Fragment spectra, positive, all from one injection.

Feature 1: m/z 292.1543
Mz 91.054 Int 36 C7H7+
Mz 100.039 Int 6 C4H6NO2+ (loss of C12H16O2)
Mz 101.023 Int 13 C4H5O3+ (loss of C12H17NO)
Mz 105.070 Int 6 C8H9+ (loss of C8H13NO4)
Mz 124.039 Int 7 C6H6NO2+ (loss of C10H16O2)
Mz 129.070 Int 11 C10H9+ (loss of C6H13NO4)
Mz 157.101 Int 27 C12H13+ (loss of C4H9NO4)
Mz 162.091 Int 6 C10H12NO+ (loss of C6H10O3)
Mz 174.127 Int 8
Mz 175.112 Int 20 C12H15O+ (loss of C4H7NO3)
Mz 192.138 Int 50 C12H18NO+ (loss of C4H4O3)
Mz 204.102 Int 8 C12H14NO2+ (loss of C4H8O2)
Mz 218.096 Int 8
Mz 218.118 Int 19 C13H16NO2+ (loss of C3H6O2)
Mz 219.121 Int 36
Mz 228.102 Int 11 C14H14NO2+ (loss of C2H8O2)
Mz 246.091 Int 26
Mz 246.113 Int 12 C14H16NO3+ (loss of C2H6O)
Mz 274.085 Int 7
Mz 274.110 Int 6
Mz 274.145 Int 27 C16H20NO3+ (loss of H2O)
Mz 292.155 Int 100 C16H22NO4+ precursor
Interpretation: C16H22NO4+; most likely C16H21NO4 as [M+H]+. No structure assigned. (p = 0.79). Retention time: 7.0 min.

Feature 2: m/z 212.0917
Mz 79.054 Int 6 C6H7+ (loss of C4H7NO4)
Mz 81.070 Int 17 C6H9+ (loss of C4H5NO4)
Mz 83.086 Int 5 C6H11+ (loss of C4H3NO4)
Mz 93.070 Int 13 C7H9+ (loss of C3H5NO4)
Mz 95.085 Int 7 C7H11+ (loss of C3H3NO4)
Mz 107.085 Int 9 C8H11+ (loss of C2H3NO4)
Mz 120.044 Int 8 C7H6NO+ (loss of C3H8O3)
Mz 121.101 Int 6
Mz 133.101 Int 6
Mz 135.117 Int 8
Mz 138.063 Int 5
Mz 149.132 Int 14
Mz 151.112 Int 5
Mz 152.070 Int 100 C8H10NO2+ (loss of C2H4O2)
Mz 152.116 Int 21
Mz 159.117 Int 7
Mz 166.122 Int 5
Mz 177.128 Int 5
Mz 180.065 Int 13 C9H10NO3+ (loss of CH4O)
Mz 184.142 Int 5
Mz 194.116 Int 13
Mz 195.138 Int 6
Interpretation: C10H14NO4+; most likely C10H13NO4 as [M+H]+. No structure assigned. (p = 0.83). Retention time: 6.6 min.

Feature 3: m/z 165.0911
Mz 79.054 Int 9 C6H7+ (loss of C4H6O2)
Mz 81.070 Int 12 C6H9+ (loss of C4H4O2)
Mz 83.073 Int 28
Mz 91.054 Int 23 C7H7+ (loss of C3H6O2)
Mz 93.070 Int 17 C7H9+ (loss of C3H4O2)
Mz 94.073 Int 12
Mz 95.049 Int 40 C6H7O+ (loss of C4H6O)
Mz 95.086 Int 20 C7H11+ (loss of C3H2O2)
Mz 105.070 Int 52 C8H9+ (loss of C2H4O2)
Mz 107.085 Int 12 C8H11+ (loss of C2H2O2)
Mz 109.065 Int 19 C7H9O+ (loss of C3H4O)
Mz 109.101 Int 13 C8H13+ (loss of C2O2)
Mz 119.049 Int 33 C8H7O+ (loss of C2H6O)
Mz 119.086 Int 43 C9H11+ (loss of CH2O2)
Mz 120.052 Int 100
Mz 121.101 Int 8
Mz 123.080 Int 69 C8H11O+ (loss of C2H2O)
Mz 137.096 Int 22 C9H13O+ (loss of CO)
Mz 137.107 Int 47
Mz 147.080 Int 37 C10H11O+ (loss of H2O)
Mz 147.117 Int 14
Mz 165.091 Int 66 C10H13O2+ precursor
Interpretation: C10H13O2+; most likely C10H12O2 as [M+H]+. No structure assigned. (p = 0.83). Retention time: 5.9 min.

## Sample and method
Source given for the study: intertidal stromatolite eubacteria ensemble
MS platform: Q Exactive
Material: pool water (dissolved organic matter)
Extract: methanol (100%)
Method: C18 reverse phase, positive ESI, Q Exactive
Setting: stromatolite barrage pool
Site: S10
Project: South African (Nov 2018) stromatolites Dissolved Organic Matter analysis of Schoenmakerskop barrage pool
